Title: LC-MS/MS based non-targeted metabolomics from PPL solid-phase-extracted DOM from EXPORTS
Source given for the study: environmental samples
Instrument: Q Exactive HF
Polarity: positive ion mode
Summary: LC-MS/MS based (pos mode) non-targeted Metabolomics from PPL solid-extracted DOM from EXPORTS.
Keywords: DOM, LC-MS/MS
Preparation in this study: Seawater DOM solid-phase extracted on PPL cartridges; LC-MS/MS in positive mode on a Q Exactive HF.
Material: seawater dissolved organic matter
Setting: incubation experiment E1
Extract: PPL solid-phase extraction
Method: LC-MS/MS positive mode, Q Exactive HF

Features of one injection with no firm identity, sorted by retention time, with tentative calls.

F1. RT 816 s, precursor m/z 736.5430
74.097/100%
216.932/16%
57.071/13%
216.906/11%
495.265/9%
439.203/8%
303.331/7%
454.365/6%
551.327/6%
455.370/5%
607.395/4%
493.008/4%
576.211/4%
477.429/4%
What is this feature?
Best ion formula, uncertain: C51H71NNaO+.
Peaks: 57.071 = C4H9+; 74.097 = C4H12N+; 439.203 = C31H28NaO+; 455.370 = C34H47+

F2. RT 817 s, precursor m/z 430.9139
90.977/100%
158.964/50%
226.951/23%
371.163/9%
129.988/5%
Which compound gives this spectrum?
Likely salt cluster ion: C6H6O12Na7+.

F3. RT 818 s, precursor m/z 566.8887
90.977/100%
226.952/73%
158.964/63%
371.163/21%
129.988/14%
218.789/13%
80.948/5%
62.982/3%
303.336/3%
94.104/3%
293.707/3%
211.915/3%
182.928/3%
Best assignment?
Reads as inorganic or metal-containing ion.

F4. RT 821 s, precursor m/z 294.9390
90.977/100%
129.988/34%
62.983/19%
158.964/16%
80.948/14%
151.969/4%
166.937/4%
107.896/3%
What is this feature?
Reads as inorganic or metal-containing ion.

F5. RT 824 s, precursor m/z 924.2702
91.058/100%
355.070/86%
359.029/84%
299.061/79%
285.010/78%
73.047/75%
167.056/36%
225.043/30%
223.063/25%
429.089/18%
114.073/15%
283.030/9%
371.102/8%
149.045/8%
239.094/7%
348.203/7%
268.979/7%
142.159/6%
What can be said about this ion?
Reads as siloxane background ion.

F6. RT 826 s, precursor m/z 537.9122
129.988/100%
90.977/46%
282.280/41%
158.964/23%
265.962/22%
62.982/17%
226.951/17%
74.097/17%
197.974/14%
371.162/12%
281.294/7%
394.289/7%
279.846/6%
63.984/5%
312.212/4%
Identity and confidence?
Reads as inorganic or metal-containing ion.

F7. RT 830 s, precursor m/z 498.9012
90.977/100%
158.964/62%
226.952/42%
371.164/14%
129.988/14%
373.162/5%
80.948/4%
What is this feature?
Likely salt cluster ion: C7H3O10F6Na6+.

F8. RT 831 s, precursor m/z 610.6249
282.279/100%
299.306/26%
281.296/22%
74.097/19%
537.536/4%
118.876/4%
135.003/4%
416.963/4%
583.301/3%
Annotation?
Ranked ion formulas (unconfirmed): C38H80N3O2+ (score 0.84, explains 78%). If right, neutral C38H79N3O2, [M+H]+. If C38H80N3O2+: assigned ions: 537.536 C34H69N2O2+, 299.306 C18H39N2O+, 282.279 C18H36NO+, 281.296 C18H37N2+, 74.097 C4H12N+.

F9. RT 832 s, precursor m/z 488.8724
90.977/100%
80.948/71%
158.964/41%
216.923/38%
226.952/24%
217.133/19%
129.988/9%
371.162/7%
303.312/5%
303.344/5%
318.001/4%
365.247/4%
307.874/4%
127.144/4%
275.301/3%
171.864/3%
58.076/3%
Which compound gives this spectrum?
Reads as inorganic or metal-containing ion.

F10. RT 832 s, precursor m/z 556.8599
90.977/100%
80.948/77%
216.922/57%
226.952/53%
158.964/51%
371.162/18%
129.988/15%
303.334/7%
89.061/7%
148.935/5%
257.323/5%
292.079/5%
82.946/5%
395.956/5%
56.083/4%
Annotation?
Reads as inorganic or metal-containing ion.

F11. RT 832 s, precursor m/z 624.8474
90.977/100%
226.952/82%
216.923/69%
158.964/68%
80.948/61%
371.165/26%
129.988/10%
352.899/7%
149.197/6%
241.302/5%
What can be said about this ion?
Reads as inorganic or metal-containing ion.

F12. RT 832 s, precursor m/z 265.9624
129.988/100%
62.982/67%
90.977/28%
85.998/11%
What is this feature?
Reads as inorganic or metal-containing ion.

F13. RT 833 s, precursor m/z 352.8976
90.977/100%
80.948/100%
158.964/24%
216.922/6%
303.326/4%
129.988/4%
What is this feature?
Reads as inorganic or metal-containing ion.

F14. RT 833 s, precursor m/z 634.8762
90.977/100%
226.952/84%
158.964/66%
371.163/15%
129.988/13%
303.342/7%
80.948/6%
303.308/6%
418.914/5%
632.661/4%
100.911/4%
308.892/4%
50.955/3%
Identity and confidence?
Reads as inorganic or metal-containing ion.

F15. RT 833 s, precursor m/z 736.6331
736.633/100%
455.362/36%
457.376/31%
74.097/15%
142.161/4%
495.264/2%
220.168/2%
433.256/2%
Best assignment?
Ranked ion formulas (unconfirmed): C40H87N3O6P+ (score 0.40, explains 78%). Fragments with one fitting formula: 74.097 C4H12N+.

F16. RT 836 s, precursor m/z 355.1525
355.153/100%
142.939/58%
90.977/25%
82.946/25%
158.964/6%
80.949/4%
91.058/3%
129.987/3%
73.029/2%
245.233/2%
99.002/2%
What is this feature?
Reads as siloxane background ion. A better scan would help confirm this.

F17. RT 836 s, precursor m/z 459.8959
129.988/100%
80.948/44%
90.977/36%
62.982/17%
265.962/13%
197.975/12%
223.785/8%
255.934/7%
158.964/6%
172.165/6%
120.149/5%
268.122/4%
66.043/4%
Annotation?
Reads as inorganic or metal-containing ion.

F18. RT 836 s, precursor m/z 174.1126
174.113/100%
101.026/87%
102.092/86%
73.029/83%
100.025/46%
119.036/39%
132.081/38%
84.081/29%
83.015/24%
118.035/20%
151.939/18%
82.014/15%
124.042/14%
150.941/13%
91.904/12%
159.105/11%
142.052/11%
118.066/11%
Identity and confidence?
Ion formula C8H16NO3+; adduct and structure open.

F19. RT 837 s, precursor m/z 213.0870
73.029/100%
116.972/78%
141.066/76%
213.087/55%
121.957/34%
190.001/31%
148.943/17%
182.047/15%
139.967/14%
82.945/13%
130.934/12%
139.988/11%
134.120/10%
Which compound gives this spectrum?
Ion formula C9H13N2O4+; adduct and structure open. A better scan would help confirm this.

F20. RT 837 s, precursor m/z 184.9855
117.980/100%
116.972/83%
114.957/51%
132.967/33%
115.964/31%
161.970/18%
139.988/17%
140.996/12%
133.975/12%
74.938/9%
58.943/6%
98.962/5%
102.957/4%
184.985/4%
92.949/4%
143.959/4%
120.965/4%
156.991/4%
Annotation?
Reads as inorganic or metal-containing ion.

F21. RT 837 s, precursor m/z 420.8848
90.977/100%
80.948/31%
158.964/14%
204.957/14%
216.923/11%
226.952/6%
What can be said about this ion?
Reads as inorganic or metal-containing ion.

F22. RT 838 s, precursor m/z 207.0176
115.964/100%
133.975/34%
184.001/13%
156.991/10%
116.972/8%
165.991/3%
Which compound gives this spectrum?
Reads as inorganic or metal-containing ion. A better scan would help confirm this.

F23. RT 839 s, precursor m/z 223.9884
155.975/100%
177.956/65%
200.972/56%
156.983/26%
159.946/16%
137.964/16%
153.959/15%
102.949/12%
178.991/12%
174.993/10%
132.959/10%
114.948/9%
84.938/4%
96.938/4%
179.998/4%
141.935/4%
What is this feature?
Reads as inorganic or metal-containing ion.

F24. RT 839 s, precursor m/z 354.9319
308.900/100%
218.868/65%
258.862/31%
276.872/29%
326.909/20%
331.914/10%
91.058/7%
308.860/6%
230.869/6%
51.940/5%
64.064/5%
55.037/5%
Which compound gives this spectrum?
Reads as inorganic or metal-containing ion.

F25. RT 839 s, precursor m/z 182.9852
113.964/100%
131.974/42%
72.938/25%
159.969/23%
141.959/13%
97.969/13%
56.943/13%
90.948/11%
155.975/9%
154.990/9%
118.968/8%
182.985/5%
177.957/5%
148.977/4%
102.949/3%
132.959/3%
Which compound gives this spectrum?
Reads as inorganic or metal-containing ion.
